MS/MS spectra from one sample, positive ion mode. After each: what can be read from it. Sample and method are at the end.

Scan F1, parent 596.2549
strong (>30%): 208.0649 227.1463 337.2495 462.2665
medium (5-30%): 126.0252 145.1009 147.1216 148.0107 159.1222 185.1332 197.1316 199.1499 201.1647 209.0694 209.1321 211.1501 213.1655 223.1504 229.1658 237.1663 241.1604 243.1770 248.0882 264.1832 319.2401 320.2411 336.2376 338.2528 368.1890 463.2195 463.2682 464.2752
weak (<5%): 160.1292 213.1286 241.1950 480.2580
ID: [M+H]+ of C26H45NO10S2; a weak lead is 3-Sulfocholyltaurine, CC(CCC(=O)NCCS(=O)(=O)O)C1CCC2C3C(O)CC4CC(OS(=O)(=O)O)CCC4(C)C3CC(O)C12C or something close to it. Class: Steroids and steroid derivatives. Estimated probability 0.52. RT = 234 s.
Candidates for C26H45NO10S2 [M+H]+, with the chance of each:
- 0.40 3-Sulfocholyltaurine, CC(CCC(=O)NCCS(=O)(=O)O)C1CCC2C3C(O)CC4CC(OS(=O)(=O)O)CCC4(C)C3CC(O)C12C
- 0.13 CC(CCC(=O)NCCS(=O)(=O)O)C1CCC2C3C(OS(=O)(=O)O)CC4CC(O)CCC4(C)C3CC(O)C12C
- 0.06 CC(CCC(=O)NCCS(=O)(=O)O)C1CCC2C3C(OS(=O)(=O)O)C(O)C4CC(O)CCC4(C)C3CCC12C
- 0.41 not listed
Peaks:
- m/z 145.1009 C11H13+
- m/z 185.1332 C14H17+
- m/z 197.1316 C15H17+
- m/z 199.1499 C12H23S+
- m/z 201.1647 C15H21+
- m/z 208.0649 C7H14NO4S+
- m/z 209.1321 C16H17+
- m/z 211.1501 C13H23S+
- m/z 213.1655 C13H25S+
- m/z 223.1504 C14H23S+
- m/z 227.1463 C13H23OS+
- m/z 237.1663 C15H25S+
- m/z 241.1950 C18H25+
- m/z 243.1770 C14H27OS+
- m/z 264.1832 C13H30NS2+
- m/z 319.2401 C24H31+
- m/z 337.2495 C24H33O+
- m/z 463.2195 C22H39O6S2+ (loss of C4H7NO4)

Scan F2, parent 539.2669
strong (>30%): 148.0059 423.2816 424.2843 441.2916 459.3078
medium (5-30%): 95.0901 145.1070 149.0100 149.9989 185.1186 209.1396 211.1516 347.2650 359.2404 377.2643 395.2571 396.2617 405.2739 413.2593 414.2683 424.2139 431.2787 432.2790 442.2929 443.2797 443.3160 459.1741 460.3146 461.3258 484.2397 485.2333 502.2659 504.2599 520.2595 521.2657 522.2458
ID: Best ion formula, uncertain: C26H44NaO8S+. A better scan would help confirm this. RT = 276 s

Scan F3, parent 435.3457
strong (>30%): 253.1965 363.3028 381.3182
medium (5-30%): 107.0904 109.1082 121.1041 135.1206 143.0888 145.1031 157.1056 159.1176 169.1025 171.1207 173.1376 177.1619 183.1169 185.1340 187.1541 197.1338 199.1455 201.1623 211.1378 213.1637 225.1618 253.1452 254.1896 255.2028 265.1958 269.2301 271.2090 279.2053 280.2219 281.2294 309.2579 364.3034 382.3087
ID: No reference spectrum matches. No formula scored well. Small ions: 159.1176 C12H15+. RT = 297 s

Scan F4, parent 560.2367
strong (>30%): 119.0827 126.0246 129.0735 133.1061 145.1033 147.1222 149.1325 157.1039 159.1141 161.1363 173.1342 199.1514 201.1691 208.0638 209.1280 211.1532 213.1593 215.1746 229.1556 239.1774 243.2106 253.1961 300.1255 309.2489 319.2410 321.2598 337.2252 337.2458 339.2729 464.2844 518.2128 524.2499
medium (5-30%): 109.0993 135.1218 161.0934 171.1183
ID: Best ion formula, uncertain: C26H42NO8S2+. Estimated probability 0.54. RT = 266 s.
Peaks:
- m/z 129.0735 C7H13S+
- m/z 145.1033 C8H17S+
- m/z 149.1325 C11H17+
- m/z 157.1039 C9H17S+
- m/z 161.1363 C9H21S+
- m/z 171.1183 C10H19S+
- m/z 173.1342 C10H21S+
- m/z 199.1514 C12H23S+
- m/z 208.0638 C7H14NO4S+
- m/z 211.1532 C13H23S+
- m/z 239.1774 C18H23+
- m/z 243.2106 C18H27+
- m/z 300.1255 C14H22NO4S+
- m/z 319.2410 C24H31+
- m/z 339.2729 C21H39OS+
- m/z 464.2844 C26H42NO4S+ (loss of O4S)

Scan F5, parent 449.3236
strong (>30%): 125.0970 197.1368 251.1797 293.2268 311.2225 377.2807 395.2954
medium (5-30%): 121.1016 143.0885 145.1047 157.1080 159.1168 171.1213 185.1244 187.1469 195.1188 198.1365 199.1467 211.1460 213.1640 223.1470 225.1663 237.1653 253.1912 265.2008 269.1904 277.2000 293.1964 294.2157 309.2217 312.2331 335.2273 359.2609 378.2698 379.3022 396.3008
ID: Best ion formula, uncertain: C27H45O5+. Estimated probability 0.58. RT = 319 s.
Peaks:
- m/z 121.1016 C9H13+
- m/z 125.0970 C8H13O+
- m/z 159.1168 C12H15+
- m/z 187.1469 C14H19+
- m/z 199.1467 C15H19+
- m/z 211.1460 C16H19+
- m/z 213.1640 C16H21+
- m/z 223.1470 C17H19+
- m/z 237.1653 C18H21+
- m/z 265.2008 C13H29O5+ (loss of C14H16)
- m/z 277.2000 C14H29O5+ (loss of C13H16)
- m/z 311.2225 C18H31O4+ (loss of C9H14O)
- m/z 359.2609 C23H35O3+ (loss of C4H10O2)
- m/z 377.2807 C27H37O+ (loss of H8O4)
- m/z 395.2954 C27H39O2+ (loss of 3 H2O)

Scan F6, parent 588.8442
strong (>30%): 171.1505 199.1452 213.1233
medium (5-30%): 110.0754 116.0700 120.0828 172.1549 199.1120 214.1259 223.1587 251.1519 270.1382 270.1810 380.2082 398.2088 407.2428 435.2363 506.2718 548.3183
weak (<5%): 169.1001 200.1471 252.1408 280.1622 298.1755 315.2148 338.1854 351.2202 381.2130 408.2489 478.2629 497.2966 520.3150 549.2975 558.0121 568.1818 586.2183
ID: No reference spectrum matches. No formula scored well. Small ions: 171.1505 C9H19N2O+, 116.0700 C5H10NO2+. RT = 219 s

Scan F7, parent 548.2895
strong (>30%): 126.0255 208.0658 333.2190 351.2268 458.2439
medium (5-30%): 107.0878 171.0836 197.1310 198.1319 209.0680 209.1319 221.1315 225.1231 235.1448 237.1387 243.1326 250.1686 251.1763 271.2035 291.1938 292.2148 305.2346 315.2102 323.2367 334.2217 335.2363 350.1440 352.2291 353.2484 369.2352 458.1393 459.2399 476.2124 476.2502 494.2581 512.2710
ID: Best ion formula, uncertain: C26H46NO9S+. Another ion of the same compound would help confirm this. Estimated probability 0.87. RT = 229 s.
Peaks:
- m/z 171.0836 C9H15OS+
- m/z 197.1310 C15H17+
- m/z 198.1319 C11H20NS+
- m/z 209.1319 C16H17+
- m/z 221.1315 C17H17+
- m/z 271.2035 C19H27O+
- m/z 291.1938 C18H27O3+
- m/z 323.2367 C23H31O+
- m/z 333.2190 C24H29O+
- m/z 335.2363 C24H31O+
- m/z 350.1440 C14H24NO9+ (loss of C12H22S)
- m/z 458.2439 C19H40NO9S+ (loss of C7H6)
- m/z 459.2399 C23H39O7S+ (loss of C3H7NO2)
- m/z 476.2502 C26H38NO5S+ (loss of H8O4)
- m/z 494.2581 C26H40NO6S+ (loss of 3 H2O)
- m/z 512.2710 C26H42NO7S+ (loss of 2 H2O)

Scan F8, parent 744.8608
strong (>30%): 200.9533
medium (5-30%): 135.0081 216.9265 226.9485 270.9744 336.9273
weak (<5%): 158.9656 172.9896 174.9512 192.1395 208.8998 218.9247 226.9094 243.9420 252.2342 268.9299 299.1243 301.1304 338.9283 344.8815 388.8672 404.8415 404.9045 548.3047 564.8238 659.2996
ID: Likely salt cluster ion: C8H13O22PNa11+. Estimated probability 0.62. RT = 540 s

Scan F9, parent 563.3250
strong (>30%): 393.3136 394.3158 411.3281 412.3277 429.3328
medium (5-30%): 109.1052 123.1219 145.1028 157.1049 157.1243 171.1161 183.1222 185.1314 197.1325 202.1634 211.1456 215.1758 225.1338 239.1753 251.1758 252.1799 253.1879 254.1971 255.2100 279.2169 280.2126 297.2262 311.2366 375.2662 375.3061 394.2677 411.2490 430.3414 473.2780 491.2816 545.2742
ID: The ion is C28H51O9S+. Much of the strong signal is not assigned to this ion. RT = 284 s

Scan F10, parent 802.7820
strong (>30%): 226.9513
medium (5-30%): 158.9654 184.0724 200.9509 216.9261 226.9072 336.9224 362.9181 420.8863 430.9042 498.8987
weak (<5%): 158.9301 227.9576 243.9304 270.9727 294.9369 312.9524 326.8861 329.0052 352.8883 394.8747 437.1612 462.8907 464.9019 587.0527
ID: Likely salt cluster ion: C9H13O20Cl2Na11K+. Estimated probability 0.68. RT = 621 s

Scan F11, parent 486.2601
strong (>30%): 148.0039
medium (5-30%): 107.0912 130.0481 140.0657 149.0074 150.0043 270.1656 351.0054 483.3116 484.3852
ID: Best ion formula, uncertain: C24H41NO7P+. Possibly formed in the source. Estimated probability 0.71. RT = 363 s

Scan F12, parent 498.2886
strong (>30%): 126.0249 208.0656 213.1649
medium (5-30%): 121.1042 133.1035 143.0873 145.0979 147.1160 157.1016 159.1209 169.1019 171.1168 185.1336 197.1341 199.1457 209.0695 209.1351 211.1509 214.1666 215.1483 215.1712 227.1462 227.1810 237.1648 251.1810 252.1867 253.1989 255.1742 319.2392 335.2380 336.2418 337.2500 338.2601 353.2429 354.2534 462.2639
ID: Likely CC(CCC(=O)NCCS(=O)(=O)O)C1C(O)CC2C3C(O)CC4CC(O)CCC4(C)C3CCC21C or a close isomer (C26H45NO7S, [M+H-H2O]+). Class: Steroids and steroid derivatives. Estimated probability 0.75. RT = 272 s.
Peaks:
- m/z 133.1035 C7H17S+
- m/z 143.0873 C8H15S+
- m/z 147.1160 C11H15+
- m/z 157.1016 C12H13+
- m/z 159.1209 C9H19S+
- m/z 169.1019 C13H13+
- m/z 171.1168 C13H15+
- m/z 185.1336 C14H17+
- m/z 197.1341 C12H21S+
- m/z 209.1351 C13H21S+
- m/z 211.1509 C13H23S+
- m/z 227.1462 C13H23OS+
- m/z 253.1989 C16H29S+
- m/z 255.1742 C18H23O+
- m/z 319.2392 C24H31+ (loss of C2H13NO6S)
- m/z 337.2500 C24H33O+ (loss of C2H11NO5S)
- m/z 462.2639 C26H40NO4S+ (loss of 2 H2O)

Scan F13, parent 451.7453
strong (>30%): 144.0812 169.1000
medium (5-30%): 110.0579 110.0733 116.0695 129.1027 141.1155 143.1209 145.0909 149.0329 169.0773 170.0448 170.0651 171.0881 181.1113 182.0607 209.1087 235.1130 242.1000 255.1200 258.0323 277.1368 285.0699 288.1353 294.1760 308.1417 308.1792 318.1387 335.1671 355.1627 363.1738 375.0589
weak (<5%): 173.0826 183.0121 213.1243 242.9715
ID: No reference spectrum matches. No formula scored well. Small ions: 144.0812 C10H10N+, 116.0695 C5H10NO2+. RT = 207 s

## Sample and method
Source given for the study: animalia
Acquired on: maXis
Preparation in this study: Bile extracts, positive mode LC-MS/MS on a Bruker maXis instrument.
Material: bile
Method: positive mode LC-MS/MS, maXis
Study: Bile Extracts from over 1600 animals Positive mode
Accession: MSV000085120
